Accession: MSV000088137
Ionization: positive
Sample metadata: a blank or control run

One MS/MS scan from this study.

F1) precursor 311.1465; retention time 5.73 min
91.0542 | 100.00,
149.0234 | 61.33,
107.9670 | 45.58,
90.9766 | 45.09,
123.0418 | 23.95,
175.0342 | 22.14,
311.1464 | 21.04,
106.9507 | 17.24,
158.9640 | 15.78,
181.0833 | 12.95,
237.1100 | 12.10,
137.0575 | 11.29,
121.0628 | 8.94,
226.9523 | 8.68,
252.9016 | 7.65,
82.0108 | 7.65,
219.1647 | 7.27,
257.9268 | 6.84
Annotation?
Ion C14H24NaO6+, likely [M+Na]+ of C14H24O6; structure open. Estimated probability 0.85.
Fragment ions: 311.1464 = C14H24NaO6+ precursor | 237.1100 = C11H18NaO4+ | 181.0833 = C8H14NaO3+ | 149.0234 = C8H5O3+ | 137.0575 = C6H10NaO2+ | 123.0418 = C5H8NaO2+ | 121.0628 = C6H10NaO+ | 91.0542 = C7H7+
